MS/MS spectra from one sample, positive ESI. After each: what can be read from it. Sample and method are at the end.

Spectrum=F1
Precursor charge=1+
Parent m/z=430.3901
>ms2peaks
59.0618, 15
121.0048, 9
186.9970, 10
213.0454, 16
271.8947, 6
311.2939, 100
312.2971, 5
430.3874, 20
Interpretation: Formula candidates: C25H52NO4+ 0.17. Observed at 1073 s. Energy setting: 20.

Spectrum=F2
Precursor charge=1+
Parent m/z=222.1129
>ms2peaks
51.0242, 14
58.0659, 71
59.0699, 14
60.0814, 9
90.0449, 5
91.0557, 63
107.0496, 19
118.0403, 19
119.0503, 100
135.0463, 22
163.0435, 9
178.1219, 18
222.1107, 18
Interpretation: Ion formula probably C12H16NO3+. The call may need more than this one scan. Observed at 1079 s. Energy setting: 20.

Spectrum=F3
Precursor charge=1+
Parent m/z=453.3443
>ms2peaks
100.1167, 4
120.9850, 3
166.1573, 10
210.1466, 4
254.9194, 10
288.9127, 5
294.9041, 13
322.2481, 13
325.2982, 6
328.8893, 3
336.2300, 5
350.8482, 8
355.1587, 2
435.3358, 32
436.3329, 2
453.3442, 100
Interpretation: Composition C24H45N4O4+; not identified further. This scan alone may not settle the call. Observed at 1084 s. Energy setting: 20.

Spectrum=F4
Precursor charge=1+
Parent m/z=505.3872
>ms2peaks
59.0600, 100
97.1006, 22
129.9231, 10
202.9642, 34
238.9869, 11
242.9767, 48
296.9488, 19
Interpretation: Low-mass fragments fit 97.1006 C7H13+, 59.0600 C2H7N2+. Observed at 1080 s. Energy setting: 20.

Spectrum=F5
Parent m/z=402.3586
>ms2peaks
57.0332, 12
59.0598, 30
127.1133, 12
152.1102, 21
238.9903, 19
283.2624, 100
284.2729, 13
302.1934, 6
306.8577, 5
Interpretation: Low-mass fragments fit 59.0598 C2H7N2+, 57.0332 C3H5O+. Formula candidates: C23H48NO4+ 0.44. Observed at 1080 s. Energy setting: 20.

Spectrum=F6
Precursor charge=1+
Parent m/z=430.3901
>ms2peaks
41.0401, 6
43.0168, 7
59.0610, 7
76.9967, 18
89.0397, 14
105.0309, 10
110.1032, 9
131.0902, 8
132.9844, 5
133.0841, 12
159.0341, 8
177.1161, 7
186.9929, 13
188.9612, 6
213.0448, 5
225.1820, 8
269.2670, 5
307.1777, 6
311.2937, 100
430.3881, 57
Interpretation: Ion formula probably C25H52NO4+. Observed at 1077 s. Energy setting: 20.
Annotated peaks: 430.3881: precursor | 311.2937: C20H39O2+

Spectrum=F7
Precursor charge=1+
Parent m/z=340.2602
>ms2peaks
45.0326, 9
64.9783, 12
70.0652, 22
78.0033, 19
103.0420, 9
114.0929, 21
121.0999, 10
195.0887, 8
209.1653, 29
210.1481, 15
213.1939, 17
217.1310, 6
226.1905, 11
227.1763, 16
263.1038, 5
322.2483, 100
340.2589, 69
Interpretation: Likely formula C18H33N3O3 ([M+H]+, ion C18H34N3O3+). Observed at 1082 s. Energy setting: 20.
Ranked candidates for C18H33N3O3 [M+H]+: 20% O=C1CCCCCNC(=O)CCCCCNC(=O)CCCCCN1 | 15% O=C1CCCCCNC(=O)CCCCC(=O)NCCCCCCN1 (in silico) | 65% something else
Annotated peaks: 340.2589: precursor | 322.2483: C18H32N3O2+ (H2O lost) | 226.1905: C12H24N3O+ | 210.1481: C12H20NO2+ | 209.1653: C12H21N2O+ | 70.0652: C4H8N+ | 45.0326: C2H5O+

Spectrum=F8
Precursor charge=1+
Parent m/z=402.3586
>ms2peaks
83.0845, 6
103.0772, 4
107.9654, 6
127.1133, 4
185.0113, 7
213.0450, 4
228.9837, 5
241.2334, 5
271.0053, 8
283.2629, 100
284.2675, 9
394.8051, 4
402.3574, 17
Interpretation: Ion formula probably C23H48NO4+. The call may need more than this one scan. Observed at 1072 s. Energy setting: 20.
Ranked candidates for C23H48NO4 [M]+: 43% 2-hexadecanoyloxyethyl-bis(2-hydroxyethyl)-methylazanium, CCCCCCCCCCCCCCCC(=O)OCC[N+](C)(CCO)CCO | 57% something else
Annotated peaks: 402.3574: precursor | 283.2629: C18H35O2+ | 83.0845: C6H11+

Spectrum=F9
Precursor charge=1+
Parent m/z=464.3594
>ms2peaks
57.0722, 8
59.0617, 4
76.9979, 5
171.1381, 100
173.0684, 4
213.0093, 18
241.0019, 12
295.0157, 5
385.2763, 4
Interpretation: Tentatively Tetraethylene glycol di(2-ethylhexanoate), CCCCC(CC)C(=O)OCCOCCOCCOCCOC(=O)C(CC)CCCC (C24H46O7, [M+NH4]+). Observed at 1076 s. Energy setting: 20.
Ranked candidates for C24H46O7 [M+NH4]+: 65% Tetraethylene glycol di(2-ethylhexanoate), CCCCC(CC)C(=O)OCCOCCOCCOCCOC(=O)C(CC)CCCC | 4% 2-[2-[2-(2-octanoyloxyethoxy)ethoxy]ethoxy]ethyl octanoate, CCCCCCCC(=O)OCCOCCOCCOCCOC(=O)CCCCCCC | 3% CCCCCCCC(=O)OCCOCCOCCOCCOC(=O)C(CC)CCCC | 28% something else
Annotated peaks: 171.1381: C10H19O2+

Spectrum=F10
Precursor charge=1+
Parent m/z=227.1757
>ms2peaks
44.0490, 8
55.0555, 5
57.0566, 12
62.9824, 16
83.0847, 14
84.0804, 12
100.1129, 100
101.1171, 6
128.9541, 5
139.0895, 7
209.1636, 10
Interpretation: Likely formula C12H22N2O2 ([M+H]+, ion C12H23N2O2+). This scan alone may not settle the call. Observed at 1088 s. Energy setting: 20.
Annotated peaks: 100.1129: C6H14N+ | 84.0804: C5H10N+ | 83.0847: C6H11+ | 44.0490: C2H6N+

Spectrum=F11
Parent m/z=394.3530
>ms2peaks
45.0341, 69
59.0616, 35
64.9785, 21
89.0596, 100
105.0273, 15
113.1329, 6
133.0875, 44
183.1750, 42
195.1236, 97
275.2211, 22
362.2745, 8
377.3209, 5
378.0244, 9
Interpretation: Ion formula probably C21H48NO5+. The call may need more than this one scan. Observed at 1074 s. Energy setting: 20.

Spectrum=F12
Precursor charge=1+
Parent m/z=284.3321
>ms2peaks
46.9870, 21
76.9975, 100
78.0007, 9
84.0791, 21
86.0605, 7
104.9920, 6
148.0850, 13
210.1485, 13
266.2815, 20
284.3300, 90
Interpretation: Ion formula probably C19H42N+. This scan alone may not settle the call. Some main peaks are unassigned, so the spectrum may be mixed. Observed at 1075 s. Energy setting: 20.

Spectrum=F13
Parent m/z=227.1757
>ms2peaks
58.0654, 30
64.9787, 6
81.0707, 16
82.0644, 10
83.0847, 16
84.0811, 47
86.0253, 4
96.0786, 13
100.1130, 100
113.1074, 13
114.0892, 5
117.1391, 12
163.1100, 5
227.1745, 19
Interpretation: Ion formula probably C12H23N2O2+. Observed at 1084 s. Energy setting: 20.
Ranked candidates for C12H22N2O2 [M+H]+: 10% 1,8-diazacyclotetradecane-2,7-dione, O=C1CCCCC(=O)NCCCCCCN1 | 4% 1-cyclopent-3-en-1-yl-3-(2-hydroxy-2,3-dimethylbutyl)urea, CC(C)C(C)(O)CNC(=O)NC1CC=CC1 | 86% something else
Annotated peaks: 227.1745: precursor | 117.1391: C6H17N2+ | 113.1074: C6H13N2+ | 100.1130: C6H14N+ | 84.0811: C5H10N+ | 83.0847: C6H11+ | 82.0644: C5H8N+ | 81.0707: C6H9+ | 58.0654: C3H8N+

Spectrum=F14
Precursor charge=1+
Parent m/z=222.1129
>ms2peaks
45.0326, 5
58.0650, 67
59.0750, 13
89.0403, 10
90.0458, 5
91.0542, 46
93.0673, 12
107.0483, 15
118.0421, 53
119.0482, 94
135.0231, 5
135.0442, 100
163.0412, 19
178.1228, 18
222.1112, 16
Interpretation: Composition C12H16NO3+; not identified further. This scan alone may not settle the call. Observed at 1087 s. Energy setting: 20.
Annotated peaks: 222.1112: precursor | 178.1228: C11H16NO+ (CO2 lost) | 135.0442: C8H7O2+ (C4H9NO lost) | 119.0482: C8H7O+ | 118.0421: C8H6O+• | 107.0483: C7H7O+ | 91.0542: C7H7+ | 58.0650: C3H8N+ | 45.0326: C2H5O+

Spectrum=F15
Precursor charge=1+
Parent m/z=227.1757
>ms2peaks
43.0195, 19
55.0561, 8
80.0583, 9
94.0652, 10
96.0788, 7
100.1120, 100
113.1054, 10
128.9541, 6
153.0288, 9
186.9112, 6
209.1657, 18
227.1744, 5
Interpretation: Likely formula C12H22N2O2 ([M+H]+, ion C12H23N2O2+). This scan alone may not settle the call. Observed at 1092 s. Energy setting: 20.
Annotated peaks: 227.1744: precursor | 100.1120: C6H14N+ | 94.0652: C6H8N+

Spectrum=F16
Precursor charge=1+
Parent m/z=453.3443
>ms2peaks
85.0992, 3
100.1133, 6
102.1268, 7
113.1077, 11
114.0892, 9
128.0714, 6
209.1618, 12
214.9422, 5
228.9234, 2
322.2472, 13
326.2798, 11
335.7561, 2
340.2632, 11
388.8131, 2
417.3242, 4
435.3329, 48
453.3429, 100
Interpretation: Likely formula C24H44N4O4 ([M+H]+, ion C24H45N4O4+). This scan alone may not settle the call. Observed at 1092 s. Energy setting: 20.
Ranked candidates for C24H44N4O4 [M+H]+: 30% O=C1CCCCCNC(=O)CCCCCNC(=O)CCCCCNC(=O)CCCCCN1 | 7% CC1CCCC(=O)NCCCCCC(=O)NCCCCCC(=O)NCCCCCC(=O)N1 (in silico) | 63% something else
Annotated peaks: 453.3429: precursor | 435.3329: C24H43N4O3+ (H2O lost) | 340.2632: C23H34NO+ | 326.2798: C18H36N3O2+ | 128.0714: C6H10NO2+ | 113.1077: C6H13N2+ | 102.1268: C6H16N+

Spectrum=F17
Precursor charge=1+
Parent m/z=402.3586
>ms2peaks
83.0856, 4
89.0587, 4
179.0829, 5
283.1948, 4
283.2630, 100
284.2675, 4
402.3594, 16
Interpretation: Ion formula probably C23H48NO4+. The call may need more than this one scan. Observed at 1076 s. Energy setting: 20.
Ranked candidates for C23H48NO4 [M]+: 43% 2-hexadecanoyloxyethyl-bis(2-hydroxyethyl)-methylazanium, CCCCCCCCCCCCCCCC(=O)OCC[N+](C)(CCO)CCO | 57% something else
Annotated peaks: 402.3594: precursor | 283.2630: C18H35O2+ | 83.0856: C6H11+

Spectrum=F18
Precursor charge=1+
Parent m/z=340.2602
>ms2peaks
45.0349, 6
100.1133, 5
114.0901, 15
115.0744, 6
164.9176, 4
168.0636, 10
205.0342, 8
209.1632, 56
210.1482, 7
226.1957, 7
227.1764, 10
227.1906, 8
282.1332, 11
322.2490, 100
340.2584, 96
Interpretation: Likely O=C1CCCCCNC(=O)CCCCCNC(=O)CCCCCN1 (C18H33N3O3, [M+H]+). This scan alone may not settle the call. Observed at 1086 s. Energy setting: 20.
Ranked candidates for C18H33N3O3 [M+H]+: 71% O=C1CCCCCNC(=O)CCCCCNC(=O)CCCCCN1 | 29% something else
Annotated peaks: 340.2584: precursor | 322.2490: C18H32N3O2+ (H2O lost) | 210.1482: C12H20NO2+ | 115.0744: C6H11O2+

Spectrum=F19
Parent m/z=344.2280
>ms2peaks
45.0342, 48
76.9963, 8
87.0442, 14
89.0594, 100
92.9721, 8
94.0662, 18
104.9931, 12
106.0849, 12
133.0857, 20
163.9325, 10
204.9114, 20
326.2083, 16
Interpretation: Low-mass fragments fit 133.0857 C6H13O3+, 89.0594 C4H9O2+, 87.0442 C4H7O2+. Often a marker: 133.0857 (polyethylene glycol unit), 89.0594 (polyethylene glycol unit); isomers are possible. Observed at 1070 s. Energy setting: 20.

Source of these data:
Source given for the study: Mesocricetus auratus
Mass spectrometer: Agilent 6545 QTOF
Study design: Untargeted lipidomics of Syrian hamster brain across hibernation stages: torpor, arousal and euthermic control. The study uses iterative MS/MS to annotate brain lipids and re-identify a methylated lysophosphatidic acid that increases in torpor.
Sample metadata: chromatography: Reversed phase; Agilent InfinityLab Poroshell 120 EC-C18 (100 x 3mm,2.7um); material: Brain
Dataset: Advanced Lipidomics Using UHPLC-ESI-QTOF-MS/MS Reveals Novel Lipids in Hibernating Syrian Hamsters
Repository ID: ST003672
